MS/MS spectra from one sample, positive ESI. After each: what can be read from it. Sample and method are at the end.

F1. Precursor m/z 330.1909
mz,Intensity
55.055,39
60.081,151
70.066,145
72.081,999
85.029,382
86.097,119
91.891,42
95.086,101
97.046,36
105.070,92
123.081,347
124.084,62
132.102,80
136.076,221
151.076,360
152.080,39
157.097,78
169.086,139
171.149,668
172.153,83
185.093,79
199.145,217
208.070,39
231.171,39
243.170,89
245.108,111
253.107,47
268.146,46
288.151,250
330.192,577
C16H28NO6+; most likely C16H27NO6 as [M+H]+. No structure assigned. This scan alone may not settle the call. RT = 145 s.
Assigned peaks: m/z 330.192 precursor; m/z 253.107 C13H17O5+ loss of C3H11NO; m/z 169.086 C9H13O3+; m/z 151.076 C9H11O2+; m/z 136.076 C8H10NO+; m/z 132.102 C6H14NO2+; m/z 123.081 C8H11O+; m/z 105.070 C8H9+; m/z 95.086 C7H11+; m/z 86.097 C5H12N+; m/z 85.029 C4H5O2+; m/z 72.081 C4H10N+; m/z 70.066 C4H8N+; m/z 60.081 C3H10N+

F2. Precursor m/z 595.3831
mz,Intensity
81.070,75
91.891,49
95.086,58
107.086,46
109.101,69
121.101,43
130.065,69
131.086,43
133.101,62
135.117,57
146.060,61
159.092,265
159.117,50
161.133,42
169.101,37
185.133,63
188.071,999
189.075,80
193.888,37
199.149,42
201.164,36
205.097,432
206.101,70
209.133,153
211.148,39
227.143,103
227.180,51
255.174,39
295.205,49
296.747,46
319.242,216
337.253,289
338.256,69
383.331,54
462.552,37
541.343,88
Ion formula probably C33H55O9+. This scan alone may not settle the call. Some main peaks are unassigned, so the spectrum may be mixed. RT = 270 s

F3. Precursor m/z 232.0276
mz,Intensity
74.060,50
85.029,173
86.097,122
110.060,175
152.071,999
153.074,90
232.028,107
Likely Paracetamol sulfate, CC(=O)Nc1ccc(OS(=O)(=O)O)cc1 (C8H9NO5S, [M+H]+). Likely class: Organic sulfuric acids and derivatives. RT = 40 s.
Ranked candidates for C8H9NO5S [M+H]+: Paracetamol sulfate, CC(=O)Nc1ccc(OS(=O)(=O)O)cc1 89%; not listed 11%
Assigned peaks: m/z 232.028 precursor; m/z 152.071 C8H10NO2+ loss of SO3; m/z 110.060 C6H8NO+; m/z 85.029 C4H5O2+

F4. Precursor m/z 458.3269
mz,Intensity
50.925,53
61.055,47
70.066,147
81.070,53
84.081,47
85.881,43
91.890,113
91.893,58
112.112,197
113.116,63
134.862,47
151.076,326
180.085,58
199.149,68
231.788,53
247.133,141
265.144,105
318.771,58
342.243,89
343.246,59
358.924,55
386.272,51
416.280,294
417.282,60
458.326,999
Ion formula probably C28H44NO4+. RT = 197 s.
Assigned peaks: m/z 458.326 precursor; m/z 416.280 C25H38NO4+ loss of C3H6; m/z 342.243 C22H32NO2+; m/z 265.144 C15H21O4+; m/z 247.133 C15H19O3+; m/z 199.149 C15H19+; m/z 151.076 C9H11O2+; m/z 112.112 C7H14N+; m/z 84.081 C5H10N+; m/z 81.070 C6H9+; m/z 70.066 C4H8N+

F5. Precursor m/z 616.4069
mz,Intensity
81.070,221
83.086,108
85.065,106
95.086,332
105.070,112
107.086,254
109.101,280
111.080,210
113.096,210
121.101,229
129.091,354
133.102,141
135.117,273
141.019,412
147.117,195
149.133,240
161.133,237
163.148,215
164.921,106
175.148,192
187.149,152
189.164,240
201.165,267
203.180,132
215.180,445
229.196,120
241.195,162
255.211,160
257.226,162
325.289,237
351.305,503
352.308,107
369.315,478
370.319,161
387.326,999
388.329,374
Low-mass fragments fit 163.148 C12H19+, 161.133 C12H17+, 149.133 C11H17+, 147.117 C11H15+, 141.019 C6H5O4+, 135.117 C10H15+, 133.102 C10H13+, 129.091 C7H13O2+, 121.101 C9H13+, 113.096 C7H13O+, 111.080 C7H11O+, 109.101 C8H13+, 107.086 C8H11+, 105.070 C8H9+, 95.086 C7H11+, 85.065 C5H9O+, 83.086 C6H11+, 81.070 C6H9+. RT = 249 s

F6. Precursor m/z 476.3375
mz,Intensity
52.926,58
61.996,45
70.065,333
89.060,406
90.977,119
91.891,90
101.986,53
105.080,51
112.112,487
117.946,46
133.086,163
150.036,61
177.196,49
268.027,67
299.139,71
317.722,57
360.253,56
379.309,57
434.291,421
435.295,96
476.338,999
Losses from the precursor: C3H6 to 434.291. Low-mass fragments fit 133.086 C6H13O3+, 112.112 C7H14N+, 89.060 C4H9O2+, 70.065 C4H8N+. Commonly read as 133.086 (polyethylene glycol unit), 89.060 (polyethylene glycol unit), 70.065 (proline immonium), though other structures fit. RT = 197 s

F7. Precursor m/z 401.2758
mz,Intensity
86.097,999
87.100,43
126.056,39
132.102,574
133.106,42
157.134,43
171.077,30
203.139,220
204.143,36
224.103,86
C19H37N4O5+; most likely C19H36N4O5 as [M+H]+. No structure assigned. RT = 136 s.
Ranked candidates for C19H36N4O5 [M+H]+: CCC(C)C(NC(=O)C(NC(=O)C(N)C(C)C)C(C)C)C(=O)NC(C)C(=O)O 18%; CC(C)CC(NC(=O)C(C)NC(=O)C(NC(=O)C(N)C(C)C)C(C)C)C(=O)O (in silico) 3%; not listed 79%
Assigned peaks: m/z 203.139 C9H19N2O3+; m/z 157.134 C8H17N2O+; m/z 132.102 C6H14NO2+; m/z 86.097 C5H12N+

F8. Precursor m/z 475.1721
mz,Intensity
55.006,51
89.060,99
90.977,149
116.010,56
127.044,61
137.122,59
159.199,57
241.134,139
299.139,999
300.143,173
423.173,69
Losses from the precursor: C6H8O6 to 299.139. Low-mass fragments fit 89.060 C4H9O2+. Tentative formulas, best first: C24H31N2O4S2+ 0.15. RT = 212 s

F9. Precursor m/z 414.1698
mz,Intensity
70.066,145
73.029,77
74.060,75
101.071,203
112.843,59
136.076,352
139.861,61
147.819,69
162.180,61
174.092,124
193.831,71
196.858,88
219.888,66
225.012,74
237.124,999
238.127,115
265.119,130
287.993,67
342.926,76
Ion formula probably C18H28N3O6S+. RT = 110 s.
Ranked candidates for C18H27N3O6S [M+H]+: Thr-Tyr-Met, CSCCC(NC(=O)C(Cc1ccc(O)cc1)NC(=O)C(N)C(C)O)C(=O)O 15%; CSCCC(NC(=O)C(Cc1ccccc1O)NC(=O)C(N)C(C)O)C(=O)O (in silico) 3%; not listed 82%
Assigned peaks: m/z 265.119 C13H17N2O4+; m/z 237.124 C12H17N2O3+; m/z 174.092 C11H12NO+; m/z 136.076 C8H10NO+; m/z 101.071 C4H9N2O+; m/z 74.060 C3H8NO+; m/z 73.029 C3H5O2+; m/z 70.066 C4H8N+

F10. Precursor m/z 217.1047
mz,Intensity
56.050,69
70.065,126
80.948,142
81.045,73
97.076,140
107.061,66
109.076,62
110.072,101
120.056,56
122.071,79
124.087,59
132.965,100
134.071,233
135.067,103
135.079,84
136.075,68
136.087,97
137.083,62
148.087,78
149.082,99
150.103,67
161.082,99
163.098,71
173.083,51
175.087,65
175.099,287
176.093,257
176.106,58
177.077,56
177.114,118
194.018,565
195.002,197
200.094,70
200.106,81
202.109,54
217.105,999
Low-mass fragments fit 163.098 C8H11N4+, 150.103 C8H12N3+, 149.082 C7H9N4+, 148.087 C8H10N3+, 137.083 C6H9N4+, 136.087 C7H10N3+, 135.067 C6H7N4+, 134.071 C7H8N3+, 124.087 C6H10N3+, 122.071 C6H8N3+, 120.056 C6H6N3+, 110.072 C5H8N3+, 109.076 C6H9N2+, 107.061 C6H7N2+, 97.076 C5H9N2+, 81.045 C4H5N2+, 70.065 C4H8N+, 56.050 C3H6N+. Commonly read as 110.072 (histidine immonium), 70.065 (proline immonium), though other structures fit. RT = 490 s

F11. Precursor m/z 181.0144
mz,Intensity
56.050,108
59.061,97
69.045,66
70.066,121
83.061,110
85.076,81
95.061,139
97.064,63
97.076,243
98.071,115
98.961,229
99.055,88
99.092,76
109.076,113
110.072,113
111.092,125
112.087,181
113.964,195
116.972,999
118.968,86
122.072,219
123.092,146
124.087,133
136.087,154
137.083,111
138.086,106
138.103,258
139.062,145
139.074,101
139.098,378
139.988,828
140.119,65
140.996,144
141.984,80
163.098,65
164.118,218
Reads as nickel adduct ion (NiC6H9N3+). RT = 473 s

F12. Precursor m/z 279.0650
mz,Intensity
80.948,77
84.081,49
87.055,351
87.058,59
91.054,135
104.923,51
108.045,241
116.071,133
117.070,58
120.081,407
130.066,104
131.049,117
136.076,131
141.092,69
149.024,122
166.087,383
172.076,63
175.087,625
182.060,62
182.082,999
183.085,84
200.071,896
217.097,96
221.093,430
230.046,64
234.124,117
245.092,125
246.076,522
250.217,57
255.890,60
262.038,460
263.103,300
The ion is C9H15N2O6S+. This scan alone may not settle the call. Some main peaks are unassigned, so the spectrum may be mixed. RT = 54 s

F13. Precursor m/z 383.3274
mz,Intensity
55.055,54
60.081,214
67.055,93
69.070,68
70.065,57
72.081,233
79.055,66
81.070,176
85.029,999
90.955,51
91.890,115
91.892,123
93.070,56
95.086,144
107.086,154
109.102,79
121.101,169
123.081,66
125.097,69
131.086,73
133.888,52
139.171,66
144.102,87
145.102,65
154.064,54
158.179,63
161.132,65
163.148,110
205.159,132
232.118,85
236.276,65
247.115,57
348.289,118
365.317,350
C22H43N2O3+; most likely C22H42N2O3 as [M+H]+. No structure assigned. This scan alone may not settle the call. RT = 238 s.
Assigned peaks: m/z 365.317 C22H41N2O2+ loss of H2O; m/z 205.159 C14H21O+; m/z 163.148 C12H19+; m/z 161.132 C12H17+; m/z 145.102 C11H13+; m/z 144.102 C7H14NO2+; m/z 131.086 C10H11+; m/z 125.097 C8H13O+; m/z 123.081 C8H11O+; m/z 121.101 C9H13+; m/z 109.102 C8H13+; m/z 107.086 C8H11+; m/z 95.086 C7H11+; m/z 93.070 C7H9+; m/z 85.029 C4H5O2+; m/z 81.070 C6H9+; m/z 79.055 C6H7+; m/z 72.081 C4H10N+; m/z 70.065 C4H8N+; m/z 69.070 C5H9+; m/z 67.055 C5H7+; m/z 60.081 C3H10N+; m/z 55.055 C4H7+

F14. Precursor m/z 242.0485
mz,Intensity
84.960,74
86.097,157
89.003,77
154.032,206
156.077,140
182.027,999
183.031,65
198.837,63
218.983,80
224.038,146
C10H12NO4S+; most likely C10H11NO4S as [M+H]+. No structure assigned. RT = 121 s.
Ranked candidates for C10H11NO4S [M+H]+: 2-(5-acetamido-2-hydroxyphenyl)sulfanylacetic acid, CC(=O)Nc1ccc(O)c(SCC(=O)O)c1 50%; not listed 50%
Assigned peaks: m/z 224.038 C10H10NO3S+ loss of H2O; m/z 182.027 C8H8NO2S+ loss of C2H4O2; m/z 154.032 C7H8NOS+ loss of C3H4O3

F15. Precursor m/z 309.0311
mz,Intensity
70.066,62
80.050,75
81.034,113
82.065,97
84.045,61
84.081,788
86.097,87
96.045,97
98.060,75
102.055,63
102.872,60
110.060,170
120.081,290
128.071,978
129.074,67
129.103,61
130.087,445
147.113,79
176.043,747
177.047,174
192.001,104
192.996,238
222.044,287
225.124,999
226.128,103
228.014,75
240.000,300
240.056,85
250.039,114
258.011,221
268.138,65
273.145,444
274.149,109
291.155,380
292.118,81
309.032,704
The ion is C11H14KN2O4S+. Another ion of the same compound would help confirm this. RT = 33 s

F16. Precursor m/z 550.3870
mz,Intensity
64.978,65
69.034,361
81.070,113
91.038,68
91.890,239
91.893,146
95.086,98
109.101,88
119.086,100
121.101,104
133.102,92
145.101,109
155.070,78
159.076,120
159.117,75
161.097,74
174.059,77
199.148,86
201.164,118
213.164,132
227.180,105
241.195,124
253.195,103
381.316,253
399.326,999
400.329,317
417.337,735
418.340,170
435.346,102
Low-mass fragments fit 159.117 C12H15+, 159.076 C6H11N2O3+, 145.101 C11H13+, 133.102 C10H13+, 121.101 C9H13+, 119.086 C9H11+, 109.101 C8H13+, 95.086 C7H11+, 81.070 C6H9+, 69.034 C4H5O+. RT = 246 s

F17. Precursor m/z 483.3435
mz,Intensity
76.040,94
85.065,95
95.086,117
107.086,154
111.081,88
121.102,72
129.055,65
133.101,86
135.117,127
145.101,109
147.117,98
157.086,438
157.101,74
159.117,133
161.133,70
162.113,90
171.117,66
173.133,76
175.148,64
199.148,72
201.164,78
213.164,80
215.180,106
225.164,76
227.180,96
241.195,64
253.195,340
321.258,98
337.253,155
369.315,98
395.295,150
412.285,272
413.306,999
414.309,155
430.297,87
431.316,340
The ion is C26H47N2O6+. Likely class: Steroids and steroid derivatives. This scan alone may not settle the call. RT = 255 s.
Assigned peaks: m/z 412.285 C26H38NO3+ loss of H9NO3; m/z 337.253 C24H33O+; m/z 321.258 C24H33+; m/z 253.195 C19H25+; m/z 241.195 C18H25+; m/z 227.180 C17H23+; m/z 225.164 C17H21+; m/z 215.180 C16H23+; m/z 213.164 C16H21+; m/z 201.164 C15H21+; m/z 199.148 C15H19+; m/z 175.148 C13H19+; m/z 173.133 C13H17+; m/z 171.117 C13H15+; m/z 162.113 C7H16NO3+; m/z 161.133 C12H17+; m/z 159.117 C12H15+; m/z 157.101 C12H13+; m/z 157.086 C8H13O3+; m/z 147.117 C11H15+; m/z 145.101 C11H13+; m/z 135.117 C10H15+; m/z 133.101 C10H13+; m/z 129.055 C6H9O3+; m/z 121.102 C9H13+; m/z 111.081 C7H11O+; m/z 107.086 C8H11+; m/z 95.086 C7H11+; m/z 85.065 C5H9O+; m/z 76.040 C2H6NO2+

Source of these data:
Organism: Homo sapiens
Instrument: Q Exactive
Study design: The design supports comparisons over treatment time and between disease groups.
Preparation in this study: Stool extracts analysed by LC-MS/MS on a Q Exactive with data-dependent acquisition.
Material: feces
Time: week 0
Clinical group: Crohn's disease
Title: Untargeted Metabolomics Samples UCSD
